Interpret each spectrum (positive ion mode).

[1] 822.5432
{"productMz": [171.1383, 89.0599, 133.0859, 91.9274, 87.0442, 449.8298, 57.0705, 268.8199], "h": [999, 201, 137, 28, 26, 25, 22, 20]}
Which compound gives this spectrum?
[M+NH4]+ of C38H76O17, probably CCCCCCCC(=O)OCCOCCOCCOCCOCCOCCOCCOCCOCCOCCOCCOCCOCCOCCOCCO. Class: Fatty Acyls. Estimated probability 0.71. RT 288 s.
Ranked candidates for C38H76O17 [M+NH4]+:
CCCCCCCC(=O)OCCOCCOCCOCCOCCOCCOCCOCCOCCOCCOCCOCCOCCOCCOCCO, p=71%
CCCCC(CC)C(=O)OCCOCCOCCOCCOCCOCCOCCOCCOCCOCCOCCOCCOCCOCCOCCO, p=4%
not listed, p=25%
Peaks:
89.0599 = C4H9O2+ (*CCOCCO)
133.0859 = C6H13O3+ (*CCOCCOCCO)
171.1383 = C10H19O2+ (*CCOC(=O)CCCCCCC)

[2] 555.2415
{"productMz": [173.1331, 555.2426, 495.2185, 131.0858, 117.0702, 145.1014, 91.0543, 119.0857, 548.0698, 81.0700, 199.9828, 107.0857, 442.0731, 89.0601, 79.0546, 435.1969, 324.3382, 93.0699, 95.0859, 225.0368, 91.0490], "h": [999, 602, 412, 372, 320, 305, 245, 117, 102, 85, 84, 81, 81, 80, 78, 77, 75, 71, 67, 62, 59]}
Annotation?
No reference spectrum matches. No confident formula. Fragments with one fitting formula: 173.1331 C13H17+, 145.1014 C11H13+, 131.0858 C10H11+, 119.0857 C9H11+, 117.0702 C9H9+, 107.0857 C8H11+, 95.0859 C7H11+, 93.0699 C7H9+, 91.0543 C7H7+, 89.0601 C4H9O2+, 81.0700 C6H9+, 79.0546 C6H7+. RT 293 s.

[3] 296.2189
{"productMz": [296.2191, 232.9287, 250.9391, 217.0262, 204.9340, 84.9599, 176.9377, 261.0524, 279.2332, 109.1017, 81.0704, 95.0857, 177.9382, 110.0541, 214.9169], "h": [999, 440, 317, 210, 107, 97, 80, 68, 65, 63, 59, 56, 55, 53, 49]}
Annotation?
Likely inorganic or metal-containing ion. Estimated probability 0.80. RT 295 s.

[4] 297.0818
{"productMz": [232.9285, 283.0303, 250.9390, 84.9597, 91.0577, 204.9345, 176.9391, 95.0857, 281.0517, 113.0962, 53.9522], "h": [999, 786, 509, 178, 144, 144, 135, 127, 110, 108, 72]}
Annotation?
Reads as iron adduct ion (FeC10H25O4S+). Estimated probability 0.56. RT 299 s.

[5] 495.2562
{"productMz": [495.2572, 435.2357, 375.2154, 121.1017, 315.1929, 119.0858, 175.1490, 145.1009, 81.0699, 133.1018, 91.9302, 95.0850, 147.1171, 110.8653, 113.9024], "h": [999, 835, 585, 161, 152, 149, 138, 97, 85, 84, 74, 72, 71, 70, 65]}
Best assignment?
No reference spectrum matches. Tentative formulas, best first: C24H40NaO9+ 0.49. Neutral losses: C2H4O2 to 435.2357, C6H12O6 to 315.1929. Fragments with one fitting formula: 147.1171 C11H15+, 145.1009 C11H13+, 121.1017 C9H13+, 119.0858 C9H11+, 81.0699 C6H9+. RT 305 s.

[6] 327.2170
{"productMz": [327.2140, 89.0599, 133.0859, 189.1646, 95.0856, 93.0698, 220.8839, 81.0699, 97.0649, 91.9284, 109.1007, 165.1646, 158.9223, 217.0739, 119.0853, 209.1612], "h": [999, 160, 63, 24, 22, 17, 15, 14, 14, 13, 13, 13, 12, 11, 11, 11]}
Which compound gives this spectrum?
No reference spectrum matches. Tentative formulas, best first: C18H31O5+ 0.58. Assuming C18H31O5+: main product ions: 189.1646 C14H21+, 165.1646 C12H21+, 119.0853 C9H11+, 109.1007 C8H13+, 97.0649 C6H9O+, 95.0856 C7H11+, 93.0698 C7H9+, 81.0699 C6H9+. RT 307 s.

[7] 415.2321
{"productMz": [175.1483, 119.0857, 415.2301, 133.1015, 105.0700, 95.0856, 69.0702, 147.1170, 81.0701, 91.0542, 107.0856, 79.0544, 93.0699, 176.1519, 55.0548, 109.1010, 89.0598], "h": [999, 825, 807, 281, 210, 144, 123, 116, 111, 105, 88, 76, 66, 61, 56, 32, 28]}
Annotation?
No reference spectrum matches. Tentative formulas, best first: C21H35O8+ 0.58. Assuming C21H35O8+: assigned ions: 175.1483 C13H19+, 147.1170 C11H15+, 133.1015 C10H13+, 119.0857 C9H11+, 107.0856 C8H11+, 105.0700 C8H9+, 95.0856 C7H11+, 93.0699 C7H9+, 91.0542 C7H7+, 81.0701 C6H9+, 79.0544 C6H7+, 69.0702 C5H9+, 55.0548 C4H7+. RT 308 s.

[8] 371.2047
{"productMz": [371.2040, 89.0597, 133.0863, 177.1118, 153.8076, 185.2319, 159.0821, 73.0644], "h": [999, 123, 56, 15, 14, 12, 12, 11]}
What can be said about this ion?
Best ion formula, uncertain: C17H32NaO7+. This ion alone may not settle the call. Estimated probability 0.58. RT 308 s.
Peaks:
73.0644 = C4H9O+
89.0597 = C4H9O2+
133.0863 = C6H13O3+
177.1118 = C8H17O4+
371.2040 = precursor

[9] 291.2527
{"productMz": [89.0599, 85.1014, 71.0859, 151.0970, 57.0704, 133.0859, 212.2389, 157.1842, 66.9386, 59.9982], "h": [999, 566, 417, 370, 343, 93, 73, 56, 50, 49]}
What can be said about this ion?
[M+H]+ of C16H34O4; probably 2-[2-(2-decoxyethoxy)ethoxy]ethanol, CCCCCCCCCCOCCOCCOCCO or a near isomer. Class: Organooxygen compounds. Estimated probability 0.72. RT 309 s.
Ranked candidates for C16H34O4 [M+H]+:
2-[2-(2-decoxyethoxy)ethoxy]ethanol, CCCCCCCCCCOCCOCCOCCO, p=72%
not listed, p=28%
Peaks:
57.0704 = C4H9+
71.0859 = C5H11+
85.1014 = C6H13+
151.0970 = C6H15O4+

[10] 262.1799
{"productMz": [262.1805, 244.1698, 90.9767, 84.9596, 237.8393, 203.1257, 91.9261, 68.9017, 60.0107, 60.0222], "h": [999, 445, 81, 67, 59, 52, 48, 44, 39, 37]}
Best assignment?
Best ion formula, uncertain: C16H24NO2+. Estimated probability 0.74. RT 312 s.
Ranked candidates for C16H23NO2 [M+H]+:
Acrifoline, CC1CC23C4=CCCN2CCCC3C(O)CC4C1=O, p=11%
not listed, p=89%
Peaks:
244.1698 = C16H22NO+ (H2O lost)
262.1805 = precursor

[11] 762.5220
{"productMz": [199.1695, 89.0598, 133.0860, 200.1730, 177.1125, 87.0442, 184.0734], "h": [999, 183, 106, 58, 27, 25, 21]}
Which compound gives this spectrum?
[M+NH4]+ of C36H72O15, probably CCCCCCCCCC(=O)OCCOCCOCCOCCOCCOCCOCCOCCOCCOCCOCCOCCOCCO. Estimated probability 0.73. RT 314 s.
Ranked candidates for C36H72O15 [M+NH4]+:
CCCCCCCCCC(=O)OCCOCCOCCOCCOCCOCCOCCOCCOCCOCCOCCOCCOCCO, p=73%
not listed, p=27%
Peaks:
89.0598 = C4H9O2+ (*CCOCCO)
133.0860 = C6H13O3+ (*CCOCCOCCO)
199.1695 = C12H23O2+ (*CCOC(=O)CCCCCCCCC)

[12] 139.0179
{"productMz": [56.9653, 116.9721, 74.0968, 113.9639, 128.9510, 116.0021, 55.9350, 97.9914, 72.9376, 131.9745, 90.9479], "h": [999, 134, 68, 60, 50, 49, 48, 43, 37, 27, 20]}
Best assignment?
Likely inorganic or metal-containing ion. Estimated probability 0.80. RT 318 s.

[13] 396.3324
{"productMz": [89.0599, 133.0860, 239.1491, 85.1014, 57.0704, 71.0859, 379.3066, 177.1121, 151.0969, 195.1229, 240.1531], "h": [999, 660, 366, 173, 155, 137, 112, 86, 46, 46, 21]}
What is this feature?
[M+NH4]+ of C20H42O6; a weak lead is 2-[2-[2-[2-(2-decoxyethoxy)ethoxy]ethoxy]ethoxy]ethanol, CCCCCCCCCCOCCOCCOCCOCCOCCO or something close to it. Class: Organooxygen compounds. Estimated probability 0.52. RT 318 s.
Ranked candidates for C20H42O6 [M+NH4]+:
2-[2-[2-[2-(2-decoxyethoxy)ethoxy]ethoxy]ethoxy]ethanol, CCCCCCCCCCOCCOCCOCCOCCOCCO, p=52%
CCCCC(C)CCCCOCCOCCOCCOCCOCCO, p=6%
CCCCCCC(C)CCOCCOCCOCCOCCOCCO, p=5%
CC(C)CCCCCCCOCCOCCOCCOCCOCCO, p=4%
CCCCCC(C)CCCOCCOCCOCCOCCOCCO, p=4%
not listed, p=29%
Peaks:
57.0704 = C4H9+
71.0859 = C5H11+
85.1014 = C6H13+
89.0599 = C4H9O2+
133.0860 = C6H13O3+
151.0969 = C6H15O4+
177.1121 = C8H17O4+
195.1229 = C8H19O5+
239.1491 = C10H23O6+
379.3066 = C20H43O6+ (NH3 lost)

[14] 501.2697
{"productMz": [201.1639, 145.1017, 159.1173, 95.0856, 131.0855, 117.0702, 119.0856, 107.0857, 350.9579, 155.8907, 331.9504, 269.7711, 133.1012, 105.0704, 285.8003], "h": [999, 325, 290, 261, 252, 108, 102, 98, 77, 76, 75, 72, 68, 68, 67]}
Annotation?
Ion C25H41O10+, likely [M+H]+ of C25H40O10; structure open. Estimated probability 0.78. RT 319 s.
Peaks:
95.0856 = C7H11+
105.0704 = C8H9+
107.0857 = C8H11+
117.0702 = C9H9+
119.0856 = C9H11+
131.0855 = C10H11+
133.1012 = C10H13+
145.1017 = C11H13+
159.1173 = C12H15+
201.1639 = C15H21+

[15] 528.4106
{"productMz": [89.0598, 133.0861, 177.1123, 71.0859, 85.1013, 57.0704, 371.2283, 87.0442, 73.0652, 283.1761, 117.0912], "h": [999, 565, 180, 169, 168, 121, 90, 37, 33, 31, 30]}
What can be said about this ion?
[M+NH4]+ of C26H54O9; probably CCCCCCCCCCOCCOCCOCCOCCOCCOCCOCCOCCO or a near isomer. Estimated probability 0.71. RT 319 s.
Ranked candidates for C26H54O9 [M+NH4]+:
CCCCCCCCCCOCCOCCOCCOCCOCCOCCOCCOCCO, p=71%
not listed, p=29%
Peaks:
57.0704 = C4H9+
71.0859 = C5H11+
85.1013 = C6H13+
89.0598 = C4H9O2+
133.0861 = C6H13O3+
177.1123 = C8H17O4+
371.2283 = C16H35O9+

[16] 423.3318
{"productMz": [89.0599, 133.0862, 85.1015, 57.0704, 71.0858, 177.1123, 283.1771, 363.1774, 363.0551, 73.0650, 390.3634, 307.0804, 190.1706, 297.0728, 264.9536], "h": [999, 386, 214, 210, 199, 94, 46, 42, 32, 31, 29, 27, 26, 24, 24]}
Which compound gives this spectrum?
[M+H]+ of C22H46O7; a weak lead is CCCCCCCCCCOCCOCCOCCOCCOCCOCCO or something close to it. Class: Organooxygen compounds. Estimated probability 0.60. RT 320 s.
Ranked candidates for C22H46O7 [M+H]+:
CCCCCCCCCCOCCOCCOCCOCCOCCOCCO, p=60%
not listed, p=40%
Peaks:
57.0704 = C4H9+
71.0858 = C5H11+
85.1015 = C6H13+
89.0599 = C4H9O2+
133.0862 = C6H13O3+
177.1123 = C8H17O4+

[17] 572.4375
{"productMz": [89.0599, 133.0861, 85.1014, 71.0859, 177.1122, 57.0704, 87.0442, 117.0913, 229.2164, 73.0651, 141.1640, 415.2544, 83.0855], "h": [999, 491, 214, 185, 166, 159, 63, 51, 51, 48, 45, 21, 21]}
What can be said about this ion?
[M+NH4]+ of C28H58O10; a weak lead is CCCCCCCCCCOCCOCCOCCOCCOCCOCCOCCOCCOCCO or something close to it. Class: Organooxygen compounds. Estimated probability 0.54. RT 321 s.
Ranked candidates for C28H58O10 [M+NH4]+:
CCCCCCCCCCOCCOCCOCCOCCOCCOCCOCCOCCOCCO, p=54%
CC(C)CCCCCCCOCCOCCOCCOCCOCCOCCOCCOCCOCCO, p=4%
not listed, p=42%
Peaks:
57.0704 = C4H9+
71.0859 = C5H11+
73.0651 = C4H9O+
85.1014 = C6H13+
87.0442 = C4H7O2+
89.0599 = C4H9O2+
117.0913 = C6H13O2+
133.0861 = C6H13O3+
141.1640 = C10H21+
177.1122 = C8H17O4+
229.2164 = C14H29O2+

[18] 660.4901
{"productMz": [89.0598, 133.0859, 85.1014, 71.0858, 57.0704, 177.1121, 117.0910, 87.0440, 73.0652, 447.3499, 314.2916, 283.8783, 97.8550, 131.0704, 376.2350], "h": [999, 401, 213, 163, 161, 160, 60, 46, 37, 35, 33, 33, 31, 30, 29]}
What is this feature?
[M+NH4]+ of C32H66O12; a weak lead is CCCCCCCCCCOCCOCCOCCOCCOCCOCCOCCOCCOCCOCCOCCO or something close to it. Estimated probability 0.61. RT 322 s.
Ranked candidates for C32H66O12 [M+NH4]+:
CCCCCCCCCCOCCOCCOCCOCCOCCOCCOCCOCCOCCOCCOCCO, p=61%
not listed, p=39%
Peaks:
57.0704 = C4H9+
71.0858 = C5H11+
85.1014 = C6H13+
87.0440 = C4H7O2+
89.0598 = C4H9O2+
117.0910 = C6H13O2+
133.0859 = C6H13O3+
177.1121 = C8H17O4+

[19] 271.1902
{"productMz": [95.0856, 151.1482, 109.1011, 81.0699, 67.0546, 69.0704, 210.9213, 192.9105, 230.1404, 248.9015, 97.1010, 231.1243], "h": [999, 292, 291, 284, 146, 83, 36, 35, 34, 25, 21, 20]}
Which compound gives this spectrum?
Ion C15H27O4+, likely [M+H]+ of C15H26O4; structure open. Estimated probability 0.90. RT 322 s.
Peaks:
67.0546 = C5H7+
69.0704 = C5H9+
81.0699 = C6H9+
95.0856 = C7H11+
109.1011 = C8H13+
151.1482 = C11H19+

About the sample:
Study organism: Homo sapiens
Acquired on: Q Exactive
Preparation in this study: DDA LC-MS/MS on Q Exactive; plasma (NIST SRM 1950) alone or spiked with PEG or swab extract.
Method: DDA, Q Exactive
Project: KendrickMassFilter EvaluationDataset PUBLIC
